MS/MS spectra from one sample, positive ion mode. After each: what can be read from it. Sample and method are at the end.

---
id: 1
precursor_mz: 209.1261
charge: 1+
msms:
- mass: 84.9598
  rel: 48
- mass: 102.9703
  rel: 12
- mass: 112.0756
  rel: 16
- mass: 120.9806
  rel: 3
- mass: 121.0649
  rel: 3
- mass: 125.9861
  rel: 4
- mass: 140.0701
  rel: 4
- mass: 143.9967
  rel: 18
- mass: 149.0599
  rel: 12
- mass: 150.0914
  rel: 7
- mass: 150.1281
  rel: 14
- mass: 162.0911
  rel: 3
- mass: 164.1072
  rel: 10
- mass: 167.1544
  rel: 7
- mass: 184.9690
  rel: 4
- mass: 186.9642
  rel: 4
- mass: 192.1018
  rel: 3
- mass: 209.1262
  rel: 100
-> The ion is C9H18N2NaO2+. Another ion of the same compound would help confirm this. Observed at 6.1 min.

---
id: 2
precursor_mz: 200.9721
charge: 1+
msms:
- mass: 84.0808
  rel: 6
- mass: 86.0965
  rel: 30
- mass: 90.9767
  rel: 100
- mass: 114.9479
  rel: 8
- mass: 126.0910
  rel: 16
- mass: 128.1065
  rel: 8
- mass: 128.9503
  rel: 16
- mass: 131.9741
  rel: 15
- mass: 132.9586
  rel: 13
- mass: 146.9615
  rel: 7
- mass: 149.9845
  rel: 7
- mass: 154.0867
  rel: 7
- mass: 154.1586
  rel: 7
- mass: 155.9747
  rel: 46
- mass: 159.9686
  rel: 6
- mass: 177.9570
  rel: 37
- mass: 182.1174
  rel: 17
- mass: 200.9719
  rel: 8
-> Likely inorganic or metal-containing ion. This scan alone may not settle the call. Confidence 0.78. Observed at 6.1 min.

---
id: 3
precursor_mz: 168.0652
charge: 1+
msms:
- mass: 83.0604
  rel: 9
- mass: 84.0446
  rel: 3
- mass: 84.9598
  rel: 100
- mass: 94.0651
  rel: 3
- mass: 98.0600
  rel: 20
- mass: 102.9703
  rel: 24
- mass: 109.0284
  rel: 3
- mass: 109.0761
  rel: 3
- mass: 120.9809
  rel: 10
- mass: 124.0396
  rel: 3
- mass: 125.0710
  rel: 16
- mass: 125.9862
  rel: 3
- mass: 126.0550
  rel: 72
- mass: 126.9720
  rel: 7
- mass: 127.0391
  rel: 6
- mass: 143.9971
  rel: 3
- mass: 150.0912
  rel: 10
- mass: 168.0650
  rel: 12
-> The ion is C8H10NO3+. Some main peaks are unassigned, so the spectrum may be mixed. Observed at 6.0 min.

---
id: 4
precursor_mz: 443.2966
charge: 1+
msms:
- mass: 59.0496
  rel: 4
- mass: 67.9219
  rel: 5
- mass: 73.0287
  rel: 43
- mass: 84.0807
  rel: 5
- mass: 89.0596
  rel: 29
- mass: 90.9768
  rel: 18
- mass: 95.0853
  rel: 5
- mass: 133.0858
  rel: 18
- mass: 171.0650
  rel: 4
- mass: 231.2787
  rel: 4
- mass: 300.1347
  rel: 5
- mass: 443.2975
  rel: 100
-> Fragments with one fitting formula: 133.0858 C6H13O3+, 95.0853 C7H11+, 89.0596 C4H9O2+, 84.0807 C5H10N+, 73.0287 C3H5O2+, 59.0496 C3H7O+. Commonly read as 133.0858 (polyethylene glycol unit), 89.0596 (polyethylene glycol unit), though other structures fit. Observed at 6.1 min.

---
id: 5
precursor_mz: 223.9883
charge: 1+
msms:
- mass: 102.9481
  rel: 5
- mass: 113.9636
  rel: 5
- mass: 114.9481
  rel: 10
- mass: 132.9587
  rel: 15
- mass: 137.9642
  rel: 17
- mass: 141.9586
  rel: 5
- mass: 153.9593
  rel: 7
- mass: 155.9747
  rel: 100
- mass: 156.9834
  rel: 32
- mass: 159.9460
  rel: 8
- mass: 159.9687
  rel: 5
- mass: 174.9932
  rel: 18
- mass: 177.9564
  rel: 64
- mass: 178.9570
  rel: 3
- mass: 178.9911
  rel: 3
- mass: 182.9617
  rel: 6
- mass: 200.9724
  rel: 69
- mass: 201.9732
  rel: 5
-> Likely inorganic or metal-containing ion. Confidence 0.80. Observed at 6.1 min.

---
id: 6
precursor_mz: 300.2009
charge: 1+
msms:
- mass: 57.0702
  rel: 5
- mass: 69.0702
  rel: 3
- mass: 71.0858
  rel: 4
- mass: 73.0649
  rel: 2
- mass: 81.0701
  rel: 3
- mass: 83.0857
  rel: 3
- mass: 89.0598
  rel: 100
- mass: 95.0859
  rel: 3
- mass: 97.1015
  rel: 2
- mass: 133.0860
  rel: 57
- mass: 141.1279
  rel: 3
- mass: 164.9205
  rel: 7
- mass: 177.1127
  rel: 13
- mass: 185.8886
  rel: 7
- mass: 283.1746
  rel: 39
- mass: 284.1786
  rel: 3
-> [M+NH4]+ of C12H26O7; probably Hexaethylene glycol, OCCOCCOCCOCCOCCOCCO or a near isomer. Class: Organooxygen compounds. Confidence 0.84. Observed at 6.1 min.
Fragment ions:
  m/z 57.0702 C4H9+
  m/z 71.0858 C5H11+
  m/z 89.0598 C4H9O2+
  m/z 133.0860 C6H13O3+
  m/z 283.1746 C12H27O7+ (loss of NH3)
Chance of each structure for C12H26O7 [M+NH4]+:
  Hexaethylene glycol, OCCOCCOCCOCCOCCOCCO 46%
  none of these 54%

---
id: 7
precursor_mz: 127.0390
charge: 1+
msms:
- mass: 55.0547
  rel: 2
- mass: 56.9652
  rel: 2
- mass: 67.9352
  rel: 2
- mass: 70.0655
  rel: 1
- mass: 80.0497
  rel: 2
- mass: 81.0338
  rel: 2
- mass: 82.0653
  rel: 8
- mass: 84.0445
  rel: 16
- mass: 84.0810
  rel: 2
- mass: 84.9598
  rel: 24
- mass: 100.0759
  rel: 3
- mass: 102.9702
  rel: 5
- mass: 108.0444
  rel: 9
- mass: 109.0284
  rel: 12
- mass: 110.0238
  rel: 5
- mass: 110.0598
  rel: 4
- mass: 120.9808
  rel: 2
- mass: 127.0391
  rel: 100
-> The ion is C6H7O3+. Observed at 6.1 min.

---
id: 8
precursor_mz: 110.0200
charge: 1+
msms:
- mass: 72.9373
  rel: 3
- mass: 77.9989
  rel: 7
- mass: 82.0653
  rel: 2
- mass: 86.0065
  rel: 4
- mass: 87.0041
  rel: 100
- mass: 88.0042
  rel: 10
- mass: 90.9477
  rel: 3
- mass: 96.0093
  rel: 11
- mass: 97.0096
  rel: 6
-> Reads as magnesium adduct ion (MgC2H4N3O+). This scan alone may not settle the call. Confidence 0.89. Observed at 6.1 min.

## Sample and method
MS platform: Q Exactive
Study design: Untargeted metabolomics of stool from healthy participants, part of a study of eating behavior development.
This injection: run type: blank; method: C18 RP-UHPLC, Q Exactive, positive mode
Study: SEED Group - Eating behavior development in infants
